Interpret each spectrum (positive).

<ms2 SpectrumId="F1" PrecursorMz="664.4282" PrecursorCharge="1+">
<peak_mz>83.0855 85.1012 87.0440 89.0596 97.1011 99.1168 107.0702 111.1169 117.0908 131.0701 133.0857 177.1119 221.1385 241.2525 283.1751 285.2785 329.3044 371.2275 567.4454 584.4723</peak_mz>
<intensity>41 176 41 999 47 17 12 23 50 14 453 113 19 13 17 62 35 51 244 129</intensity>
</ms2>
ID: [M+NH4]+ of C30H62O12S; a weak lead is CCCCCCCCCCCCCCOCCOCCOCCOCCOCCOCCOCCOCCOS(=O)(=O)O or something close to it. (p = 0.70). Retention time: 6.4 min.
Chance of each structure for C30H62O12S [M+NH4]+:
- 70% CCCCCCCCCCCCCCOCCOCCOCCOCCOCCOCCOCCOCCOS(=O)(=O)O
- 30% none of these
Assigned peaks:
- 83.0855 C6H11+
- 85.1012 C6H13+
- 87.0440 C4H7O2+
- 89.0596 C4H9O2+
- 97.1011 C7H13+
- 117.0908 C6H13O2+
- 133.0857 C6H13O3+
- 177.1119 C8H17O4+
- 285.2785 C18H37O2+
- 371.2275 C16H35O9+
- 567.4454 C30H63O9+

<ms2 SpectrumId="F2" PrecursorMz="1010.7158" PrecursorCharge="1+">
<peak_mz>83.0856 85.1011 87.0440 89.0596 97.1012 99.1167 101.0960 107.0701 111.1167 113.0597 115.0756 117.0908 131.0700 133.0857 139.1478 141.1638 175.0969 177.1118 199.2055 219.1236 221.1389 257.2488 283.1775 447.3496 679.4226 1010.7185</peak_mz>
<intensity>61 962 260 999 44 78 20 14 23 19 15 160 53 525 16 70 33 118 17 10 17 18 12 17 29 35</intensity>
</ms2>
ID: Likely formula C49H100O19 ([M+NH4]+, ion C49H104NO19+). Class: Organooxygen compounds. (p = 0.89). Retention time: 6.6 min.
Chance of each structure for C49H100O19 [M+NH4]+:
- 16% CCCCCCCCCCOCC(C)OCC(C)OCC(C)OCCOCCOCCOCCOCCOCCOCCOCCOCCOCCOCCOCCOCCOCCOCCO (in silico)
- 4% CCCCCCCCCCCCCOCCOCCOCCOCCOCCOCCOCCOCCOCCOCCOCCOCCOCCOCCOCCOCCOCCOCCO
- 3% CC(C)CCCCCCCCCCOCCOCCOCCOCCOCCOCCOCCOCCOCCOCCOCCOCCOCCOCCOCCOCCOCCOCCO
- 77% none of these
Assigned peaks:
- 83.0856 C6H11+
- 85.1011 C6H13+
- 87.0440 C4H7O2+
- 89.0596 C4H9O2+
- 97.1012 C7H13+
- 99.1167 C7H15+
- 117.0908 C6H13O2+
- 131.0700 C6H11O3+
- 133.0857 C6H13O3+
- 141.1638 C10H21+
- 177.1118 C8H17O4+
- 1010.7185 C49H104NO19+ precursor

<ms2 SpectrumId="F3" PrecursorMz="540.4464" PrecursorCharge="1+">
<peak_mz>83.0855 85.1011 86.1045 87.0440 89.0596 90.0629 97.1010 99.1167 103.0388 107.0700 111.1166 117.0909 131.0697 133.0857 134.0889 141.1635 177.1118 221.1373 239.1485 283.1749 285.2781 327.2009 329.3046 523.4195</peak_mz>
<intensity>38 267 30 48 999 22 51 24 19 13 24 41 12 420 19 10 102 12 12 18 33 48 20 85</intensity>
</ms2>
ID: [M+NH4]+ of C28H58O8; a weak lead is CCCCCCCCCCCCCCOCCOCCOCCOCCOCCOCCOCCO or something close to it. (p = 0.53). Retention time: 6.5 min.
Chance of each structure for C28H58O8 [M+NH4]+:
- 53% CCCCCCCCCCCCCCOCCOCCOCCOCCOCCOCCOCCO
- 47% none of these
Assigned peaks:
- 85.1011 C6H13+
- 87.0440 C4H7O2+
- 97.1010 C7H13+
- 117.0909 C6H13O2+
- 327.2009 C14H31O8+
- 523.4195 C28H59O8+

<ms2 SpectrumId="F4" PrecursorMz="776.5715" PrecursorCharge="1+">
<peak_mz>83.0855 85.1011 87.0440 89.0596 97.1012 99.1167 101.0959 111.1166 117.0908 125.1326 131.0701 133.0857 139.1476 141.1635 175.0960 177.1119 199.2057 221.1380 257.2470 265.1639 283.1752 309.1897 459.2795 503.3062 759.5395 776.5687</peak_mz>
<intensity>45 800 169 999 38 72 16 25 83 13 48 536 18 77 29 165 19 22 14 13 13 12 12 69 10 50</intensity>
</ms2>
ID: Likely formula C38H78O14 ([M+NH4]+, ion C38H82NO14+). (p = 0.89). Retention time: 6.4 min.
Chance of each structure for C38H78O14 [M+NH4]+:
- 30% CCCCCCCCCCCCOCCOCCOCCOCCOCCOCCOCCOCCOCCOCCOCCOCCOCCO
- 70% none of these
Assigned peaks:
- 83.0855 C6H11+
- 85.1011 C6H13+
- 87.0440 C4H7O2+
- 89.0596 C4H9O2+
- 99.1167 C7H15+
- 117.0908 C6H13O2+
- 131.0701 C6H11O3+
- 133.0857 C6H13O3+
- 141.1635 C10H21+
- 177.1119 C8H17O4+
- 503.3062 C22H47O12+
- 776.5687 C38H82NO14+ precursor

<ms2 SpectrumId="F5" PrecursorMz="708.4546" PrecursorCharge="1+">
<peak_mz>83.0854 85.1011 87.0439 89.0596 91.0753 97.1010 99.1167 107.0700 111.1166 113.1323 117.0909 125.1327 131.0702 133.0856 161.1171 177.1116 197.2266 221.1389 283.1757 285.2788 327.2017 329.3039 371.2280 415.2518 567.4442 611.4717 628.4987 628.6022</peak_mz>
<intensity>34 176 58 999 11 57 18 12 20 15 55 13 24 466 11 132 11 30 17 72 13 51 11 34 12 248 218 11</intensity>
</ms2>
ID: Likely formula C32H66O13S ([M+NH4]+, ion C32H70NO13S+). Class: Organic sulfuric acids and derivatives. (p = 0.86). Retention time: 6.5 min.
Chance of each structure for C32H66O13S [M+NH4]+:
- 50% CCCCCCCCCCCCCCOCCOCCOCCOCCOCCOCCOCCOCCOCCOS(=O)(=O)O
- 50% none of these
Assigned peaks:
- 85.1011 C6H13+
- 87.0439 C4H7O2+
- 89.0596 C4H9O2+
- 97.1010 C7H13+
- 117.0909 C6H13O2+
- 133.0856 C6H13O3+
- 177.1116 C8H17O4+
- 285.2788 C18H37O2+
- 329.3039 C20H41O3+
- 611.4717 C32H67O10+

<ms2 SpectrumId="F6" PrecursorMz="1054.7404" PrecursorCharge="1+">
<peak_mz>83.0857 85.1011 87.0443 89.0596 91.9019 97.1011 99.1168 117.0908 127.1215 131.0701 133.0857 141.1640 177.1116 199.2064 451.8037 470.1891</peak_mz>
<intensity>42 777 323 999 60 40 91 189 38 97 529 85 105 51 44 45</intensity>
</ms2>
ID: Tentative composition C51H108NO20+. (p = 0.70). Retention time: 6.6 min.
Chance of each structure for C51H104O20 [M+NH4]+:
- 16% CCCCCCCCCCOCC(C)OCC(C)OCC(C)OCCOCCOCCOCCOCCOCCOCCOCCOCCOCCOCCOCCOCCOCCOCCOCCO (in silico)
- 84% none of these
Assigned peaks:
- 83.0857 C6H11+
- 85.1011 C6H13+
- 87.0443 C4H7O2+
- 89.0596 C4H9O2+
- 97.1011 C7H13+
- 99.1168 C7H15+
- 117.0908 C6H13O2+
- 131.0701 C6H11O3+
- 133.0857 C6H13O3+
- 141.1640 C10H21+
- 177.1116 C8H17O4+

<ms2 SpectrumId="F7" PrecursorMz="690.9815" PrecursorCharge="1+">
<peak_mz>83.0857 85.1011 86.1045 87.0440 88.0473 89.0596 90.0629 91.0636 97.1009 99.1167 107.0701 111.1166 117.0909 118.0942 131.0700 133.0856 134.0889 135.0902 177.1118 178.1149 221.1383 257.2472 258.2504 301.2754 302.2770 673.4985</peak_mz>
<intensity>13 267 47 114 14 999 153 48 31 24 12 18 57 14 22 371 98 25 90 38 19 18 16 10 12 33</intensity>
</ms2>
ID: Low-mass fragments fit 133.0856 C6H13O3+, 117.0909 C6H13O2+, 89.0596 C4H9O2+, 87.0440 C4H7O2+, 85.1011 C6H13+. Possible markers: 133.0856 (polyethylene glycol unit), 89.0596 (polyethylene glycol unit). Retention time: 6.5 min.

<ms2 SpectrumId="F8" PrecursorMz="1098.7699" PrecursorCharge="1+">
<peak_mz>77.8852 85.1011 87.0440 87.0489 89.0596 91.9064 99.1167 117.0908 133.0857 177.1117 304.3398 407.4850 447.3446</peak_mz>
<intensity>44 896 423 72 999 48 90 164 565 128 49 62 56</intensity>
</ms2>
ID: Low-mass fragments fit 133.0857 C6H13O3+, 117.0908 C6H13O2+, 99.1167 C7H15+, 89.0596 C4H9O2+, 87.0440 C4H7O2+, 85.1011 C6H13+. Possible markers: 133.0857 (polyethylene glycol unit), 89.0596 (polyethylene glycol unit). Retention time: 6.6 min.

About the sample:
Study organism: Homo sapiens
Instrument: Q Exactive
Study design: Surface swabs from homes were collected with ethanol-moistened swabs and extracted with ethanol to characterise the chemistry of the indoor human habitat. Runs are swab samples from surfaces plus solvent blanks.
Setting: house
Extract: ethanol
Material: surface swab
Study: Homechem LCMS data
Keywords: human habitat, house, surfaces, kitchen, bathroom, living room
